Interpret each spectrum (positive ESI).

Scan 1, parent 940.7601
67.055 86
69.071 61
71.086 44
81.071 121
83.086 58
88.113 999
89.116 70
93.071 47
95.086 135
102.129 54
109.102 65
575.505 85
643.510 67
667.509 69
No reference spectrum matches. No formula scored well. Low-mass fragments fit 109.102 C8H13+, 102.129 C6H16N+, 95.086 C7H11+, 88.113 C5H14N+, 83.086 C6H11+, 81.071 C6H9+, 69.071 C5H9+, 67.055 C5H7+. RT = 15.8 min

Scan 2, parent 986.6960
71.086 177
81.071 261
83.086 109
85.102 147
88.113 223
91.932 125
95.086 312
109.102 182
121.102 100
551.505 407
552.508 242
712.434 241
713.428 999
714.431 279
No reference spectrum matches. No formula scored well. Low-mass fragments fit 121.102 C9H13+, 109.102 C8H13+, 95.086 C7H11+, 88.113 C5H14N+, 85.102 C6H13+, 83.086 C6H11+, 81.071 C6H9+, 71.086 C5H11+. RT = 15.8 min

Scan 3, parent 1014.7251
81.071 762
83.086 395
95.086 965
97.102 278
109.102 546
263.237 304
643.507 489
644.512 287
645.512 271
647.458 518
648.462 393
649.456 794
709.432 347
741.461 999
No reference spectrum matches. No formula scored well. Low-mass fragments fit 109.102 C8H13+, 97.102 C7H13+, 95.086 C7H11+, 83.086 C6H11+, 81.071 C6H9+. RT = 15.8 min

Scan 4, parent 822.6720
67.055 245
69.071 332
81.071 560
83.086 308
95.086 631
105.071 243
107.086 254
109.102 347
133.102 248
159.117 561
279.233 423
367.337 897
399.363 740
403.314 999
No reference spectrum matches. No formula scored well. Low-mass fragments fit 159.117 C12H15+, 133.102 C10H13+, 109.102 C8H13+, 107.086 C8H11+, 105.071 C8H9+, 95.086 C7H11+, 83.086 C6H11+, 81.071 C6H9+, 69.071 C5H9+, 67.055 C5H7+. RT = 15.8 min

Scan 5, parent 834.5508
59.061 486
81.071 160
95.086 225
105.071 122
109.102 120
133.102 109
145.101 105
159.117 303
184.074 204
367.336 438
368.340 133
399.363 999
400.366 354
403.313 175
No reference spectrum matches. No formula scored well. Low-mass fragments fit 133.102 C10H13+, 109.102 C8H13+, 105.071 C8H9+, 95.086 C7H11+, 81.071 C6H9+, 59.061 C2H7N2+. RT = 15.8 min

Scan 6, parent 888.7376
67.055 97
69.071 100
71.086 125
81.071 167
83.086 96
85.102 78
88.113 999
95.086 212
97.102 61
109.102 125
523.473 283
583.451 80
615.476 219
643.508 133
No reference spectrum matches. No formula scored well. Low-mass fragments fit 109.102 C8H13+, 97.102 C7H13+, 95.086 C7H11+, 88.113 C5H14N+, 85.102 C6H13+, 83.086 C6H11+, 81.071 C6H9+, 71.086 C5H11+, 69.071 C5H9+, 67.055 C5H7+. RT = 15.8 min

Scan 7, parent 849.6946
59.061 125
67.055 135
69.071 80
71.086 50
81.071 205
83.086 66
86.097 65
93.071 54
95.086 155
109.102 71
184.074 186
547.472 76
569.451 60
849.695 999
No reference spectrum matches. No formula scored well. Low-mass fragments fit 109.102 C8H13+, 95.086 C7H11+, 93.071 C7H9+, 86.097 C5H12N+, 83.086 C6H11+, 81.071 C6H9+, 71.086 C5H11+, 69.071 C5H9+, 67.055 C5H7+, 59.061 C2H7N2+. RT = 15.8 min

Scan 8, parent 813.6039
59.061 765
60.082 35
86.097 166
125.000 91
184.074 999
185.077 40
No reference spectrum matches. No formula scored well. Low-mass fragments fit 86.097 C5H12N+, 59.061 C2H7N2+. RT = 15.8 min

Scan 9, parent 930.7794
67.055 177 C5H7+
69.071 146 C5H9+
71.086 185 C5H11+
81.071 293 C6H9+
83.086 141 C6H11+
85.102 101 C6H13+
95.086 300 C7H11+
97.102 119 C7H13+
102.128 999
103.132 126
109.102 154 C8H13+
579.536 248 C37H71O4+
629.488 173
657.526 175
Ion formula probably C57H104NO8+. The call may need more than this one scan. Confidence 0.61. RT = 15.8 min

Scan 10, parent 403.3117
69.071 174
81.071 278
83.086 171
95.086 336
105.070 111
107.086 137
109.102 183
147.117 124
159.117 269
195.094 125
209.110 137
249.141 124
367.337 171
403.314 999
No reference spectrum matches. Formula candidates: C28H39N2+, score 0.41. Mass differences fit HCl to 367.337. Low-mass fragments fit 147.117 C11H15+, 109.102 C8H13+, 107.086 C8H11+, 105.070 C8H9+, 95.086 C7H11+, 83.086 C6H11+, 81.071 C6H9+, 69.071 C5H9+. RT = 15.8 min

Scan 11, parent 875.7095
67.055 201 C5H7+
69.071 151 C5H9+
81.071 358 C6H9+
83.086 169 C6H11+
95.086 295 C7H11+
109.102 150 C8H13+
159.117 195 C12H15+
331.224 165 C19H32NaO3+
367.337 244
368.340 133
399.363 352
400.366 207
839.510 200
875.711 999 precursor
Ion formula probably C55H96NaO6+. RT = 15.8 min

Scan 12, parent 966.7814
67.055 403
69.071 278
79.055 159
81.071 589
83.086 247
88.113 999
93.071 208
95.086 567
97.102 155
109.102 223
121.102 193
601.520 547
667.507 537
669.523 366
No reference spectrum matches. No formula scored well. Low-mass fragments fit 121.102 C9H13+, 109.102 C8H13+, 97.102 C7H13+, 95.086 C7H11+, 93.071 C7H9+, 88.113 C5H14N+, 83.086 C6H11+, 81.071 C6H9+, 79.055 C6H7+, 69.071 C5H9+, 67.055 C5H7+. RT = 15.8 min

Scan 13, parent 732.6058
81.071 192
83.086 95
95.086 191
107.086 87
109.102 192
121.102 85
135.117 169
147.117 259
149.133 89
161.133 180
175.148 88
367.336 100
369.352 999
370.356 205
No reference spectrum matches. No formula scored well. Low-mass fragments fit 147.117 C11H15+, 135.117 C10H15+, 121.102 C9H13+, 109.102 C8H13+, 107.086 C8H11+, 95.086 C7H11+, 83.086 C6H11+, 81.071 C6H9+. RT = 15.8 min

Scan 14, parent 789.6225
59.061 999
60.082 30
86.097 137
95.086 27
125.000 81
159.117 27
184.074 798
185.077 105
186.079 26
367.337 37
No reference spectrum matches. No formula scored well. Low-mass fragments fit 86.097 C5H12N+, 59.061 C2H7N2+. RT = 15.9 min

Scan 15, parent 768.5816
69.071 238 C5H9+
71.086 174 C5H11+
81.071 380 C6H9+
83.086 178 C6H11+
95.086 284 C7H11+
97.102 169 C7H13+
111.117 176 C8H15+
133.102 203 C10H13+
145.101 165 C11H13+
159.117 201 C12H15+
367.337 999 C27H43+
368.340 168
385.347 496 C27H45O+
403.314 182
Ion formula probably C40H82NO12+. The call may need more than this one scan. Confidence 0.57. RT = 15.9 min.
Structure candidates for C40H78O12 [M+NH4]+, most likely first: 0.23 CCCCCCCCCCCC(=O)OCCOCCOCCOCCOCCOCCOCCOCCOCCOC(=O)CCCCCCCCC; 0.77 none of these

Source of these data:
Organism or sample type: Homo sapiens
Instrument: Q-Exactive
Preparation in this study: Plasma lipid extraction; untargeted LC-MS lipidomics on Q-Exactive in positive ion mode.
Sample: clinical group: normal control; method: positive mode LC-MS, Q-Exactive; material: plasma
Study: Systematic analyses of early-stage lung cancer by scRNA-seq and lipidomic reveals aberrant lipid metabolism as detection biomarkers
